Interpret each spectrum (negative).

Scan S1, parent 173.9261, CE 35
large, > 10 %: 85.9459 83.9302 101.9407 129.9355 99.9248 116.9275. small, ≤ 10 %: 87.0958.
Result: Reads as inorganic or metal-containing ion. Elutes at 6.4 min.

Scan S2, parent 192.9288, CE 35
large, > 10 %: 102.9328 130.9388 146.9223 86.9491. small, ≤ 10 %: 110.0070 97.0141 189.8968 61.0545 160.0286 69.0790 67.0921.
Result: Reads as inorganic or metal-containing ion. Elutes at 6.4 min.

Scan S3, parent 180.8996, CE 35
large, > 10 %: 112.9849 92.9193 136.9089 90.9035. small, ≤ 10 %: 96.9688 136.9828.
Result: Reads as inorganic or metal-containing ion. The spectrum may be mixed. Elutes at 6.4 min.

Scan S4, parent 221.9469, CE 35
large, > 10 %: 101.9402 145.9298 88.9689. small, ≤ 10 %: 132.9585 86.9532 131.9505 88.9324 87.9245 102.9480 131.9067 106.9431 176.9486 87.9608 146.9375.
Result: Reads as inorganic or metal-containing ion. Elutes at 6.4 min.

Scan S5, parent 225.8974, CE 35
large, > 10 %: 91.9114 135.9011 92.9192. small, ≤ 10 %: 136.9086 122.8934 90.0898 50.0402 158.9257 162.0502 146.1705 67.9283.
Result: Reads as inorganic or metal-containing ion. Elutes at 6.4 min.

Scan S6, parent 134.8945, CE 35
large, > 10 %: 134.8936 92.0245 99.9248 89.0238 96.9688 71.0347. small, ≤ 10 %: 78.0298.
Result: Reads as inorganic or metal-containing ion. A better scan would help confirm this. The spectrum may be mixed. Elutes at 6.4 min.

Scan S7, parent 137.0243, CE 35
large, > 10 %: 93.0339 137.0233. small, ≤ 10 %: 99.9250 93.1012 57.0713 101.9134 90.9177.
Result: [M-H]- of C7H6O3; best candidate, uncertain: 3-hydroxybenzoic acid, O=C(O)c1cccc(O)c1. The spectrum may be mixed. Elutes at 6.4 min.
Candidates for C7H6O3 [M-H]-, with the chance of each: 3-hydroxybenzoic acid, O=C(O)c1cccc(O)c1 0.53 | Salicylic acid, O=C(O)c1ccccc1O 0.10 | 4-Hydroxybenzoic acid, O=C(O)c1ccc(O)cc1 0.05 | none of these 0.32
Fragment ions: 93.0339 = C6H5O- (CO2 lost) | 137.0233 = precursor

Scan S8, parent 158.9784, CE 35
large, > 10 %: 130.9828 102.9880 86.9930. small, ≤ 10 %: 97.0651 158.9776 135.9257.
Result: Likely magnesium adduct ion: MgC3H3O6-. Elutes at 6.3 min.

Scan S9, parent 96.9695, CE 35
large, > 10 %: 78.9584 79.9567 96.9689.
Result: Ion formula probably H2O4P-. May be an in-source fragment. Elutes at 6.3 min.
Fragment ions: 78.9584 = O3P- (H2O lost) | 96.9689 = precursor

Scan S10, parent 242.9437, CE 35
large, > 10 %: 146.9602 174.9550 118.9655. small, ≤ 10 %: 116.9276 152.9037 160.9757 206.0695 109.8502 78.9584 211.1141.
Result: Reads as inorganic or metal-containing ion. A better scan would help confirm this. Elutes at 6.4 min.

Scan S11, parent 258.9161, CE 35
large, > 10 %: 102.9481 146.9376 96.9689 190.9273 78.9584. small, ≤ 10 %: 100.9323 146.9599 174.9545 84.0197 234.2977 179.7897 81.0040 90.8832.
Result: Reads as inorganic or metal-containing ion. Elutes at 6.4 min.

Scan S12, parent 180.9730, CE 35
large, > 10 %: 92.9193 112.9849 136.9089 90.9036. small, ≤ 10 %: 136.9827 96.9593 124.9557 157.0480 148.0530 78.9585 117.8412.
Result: Reads as inorganic or metal-containing ion. A better scan would help confirm this. The spectrum may be mixed. Elutes at 6.4 min.

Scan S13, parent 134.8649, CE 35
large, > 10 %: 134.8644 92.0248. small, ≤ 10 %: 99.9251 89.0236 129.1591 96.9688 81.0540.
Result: Unassigned. The spectrum may be mixed. Elutes at 6.4 min.

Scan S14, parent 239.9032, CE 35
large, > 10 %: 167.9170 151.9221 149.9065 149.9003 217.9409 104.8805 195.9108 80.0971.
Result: Reads as inorganic or metal-containing ion. Elutes at 6.4 min.

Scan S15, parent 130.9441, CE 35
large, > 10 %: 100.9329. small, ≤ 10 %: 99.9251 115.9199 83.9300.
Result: Reads as inorganic or metal-containing ion. Elutes at 6.4 min.

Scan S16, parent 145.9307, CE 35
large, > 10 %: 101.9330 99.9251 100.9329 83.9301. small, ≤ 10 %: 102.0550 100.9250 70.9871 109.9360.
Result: Reads as inorganic or metal-containing ion. Elutes at 6.4 min.

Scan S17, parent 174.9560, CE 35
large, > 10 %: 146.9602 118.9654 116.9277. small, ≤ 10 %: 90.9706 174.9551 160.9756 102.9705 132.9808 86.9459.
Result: Likely calcium adduct ion: CaC3H3O6-. Elutes at 6.4 min.

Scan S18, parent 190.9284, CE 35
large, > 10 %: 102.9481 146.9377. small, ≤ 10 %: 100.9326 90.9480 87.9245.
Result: Reads as inorganic or metal-containing ion. Elutes at 6.3 min.

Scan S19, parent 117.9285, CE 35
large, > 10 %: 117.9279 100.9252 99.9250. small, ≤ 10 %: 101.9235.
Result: Reads as inorganic or metal-containing ion. A better scan would help confirm this. Elutes at 6.4 min.

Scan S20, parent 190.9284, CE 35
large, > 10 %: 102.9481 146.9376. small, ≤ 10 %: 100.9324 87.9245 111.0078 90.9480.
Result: Reads as inorganic or metal-containing ion. Elutes at 6.4 min.

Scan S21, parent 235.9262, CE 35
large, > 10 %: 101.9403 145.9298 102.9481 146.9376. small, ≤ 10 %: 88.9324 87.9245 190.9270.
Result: Reads as inorganic or metal-containing ion. Elutes at 6.4 min.

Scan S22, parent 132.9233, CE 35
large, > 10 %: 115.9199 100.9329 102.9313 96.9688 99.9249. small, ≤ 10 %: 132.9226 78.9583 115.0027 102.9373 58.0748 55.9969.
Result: Reads as inorganic or metal-containing ion. The spectrum may be mixed. Elutes at 6.4 min.

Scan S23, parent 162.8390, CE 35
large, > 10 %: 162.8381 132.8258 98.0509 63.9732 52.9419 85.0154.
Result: Reads as inorganic or metal-containing ion. Elutes at 6.4 min.

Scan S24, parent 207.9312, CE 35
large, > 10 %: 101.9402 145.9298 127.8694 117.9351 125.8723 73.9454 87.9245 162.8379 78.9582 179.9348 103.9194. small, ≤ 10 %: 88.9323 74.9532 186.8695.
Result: Reads as inorganic or metal-containing ion. Elutes at 6.3 min.

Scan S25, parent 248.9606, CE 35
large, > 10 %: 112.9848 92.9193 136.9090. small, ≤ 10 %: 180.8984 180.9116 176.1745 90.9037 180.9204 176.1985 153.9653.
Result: Reads as inorganic or metal-containing ion. A better scan would help confirm this. Elutes at 6.4 min.

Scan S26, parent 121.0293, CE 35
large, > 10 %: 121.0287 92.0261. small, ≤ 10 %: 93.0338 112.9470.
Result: [M-H]- of C7H6O2; a weak lead is 4-hydroxybenzaldehyde, O=Cc1ccc(O)cc1 or something close to it. Elutes at 6.4 min.
Candidates for C7H6O2 [M-H]-, with the chance of each: 4-hydroxybenzaldehyde, O=Cc1ccc(O)cc1 0.48 | 3-Hydroxybenzaldehyde, O=Cc1cccc(O)c1 0.18 | 3-(hydroxymethylidene)cyclopenta-1,4-diene-1-carbaldehyde, O=CC1=CC(=CO)C=C1 0.04 | none of these 0.30
Fragment ions: 92.0261 = C6H4O-• | 93.0338 = C6H5O- (CO lost) | 121.0287 = precursor

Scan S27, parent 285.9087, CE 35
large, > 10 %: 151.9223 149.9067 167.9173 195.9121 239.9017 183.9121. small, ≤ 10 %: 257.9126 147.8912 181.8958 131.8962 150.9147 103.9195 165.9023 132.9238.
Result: Reads as inorganic or metal-containing ion. Elutes at 6.4 min.

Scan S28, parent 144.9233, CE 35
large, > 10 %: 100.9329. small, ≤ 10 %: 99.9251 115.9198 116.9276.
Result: Reads as inorganic or metal-containing ion. Elutes at 6.4 min.

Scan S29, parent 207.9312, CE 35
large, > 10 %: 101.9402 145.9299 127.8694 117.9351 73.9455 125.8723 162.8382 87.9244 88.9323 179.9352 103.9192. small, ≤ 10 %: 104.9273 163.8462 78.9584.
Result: Reads as inorganic or metal-containing ion. Elutes at 6.4 min.

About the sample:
Sample origin: Homo sapiens
MS platform: Thermo Fusion Tribrid Orbitrap
Preparation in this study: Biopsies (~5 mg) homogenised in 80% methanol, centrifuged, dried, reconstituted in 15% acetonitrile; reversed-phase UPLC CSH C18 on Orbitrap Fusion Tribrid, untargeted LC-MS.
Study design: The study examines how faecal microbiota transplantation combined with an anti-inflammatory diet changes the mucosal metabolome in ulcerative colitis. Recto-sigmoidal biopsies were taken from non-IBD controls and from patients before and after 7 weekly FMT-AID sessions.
This injection: treatment: none (non-IBD control); clinical group: non-IBD control; material: colon biopsy; sample source: Biopsy
Data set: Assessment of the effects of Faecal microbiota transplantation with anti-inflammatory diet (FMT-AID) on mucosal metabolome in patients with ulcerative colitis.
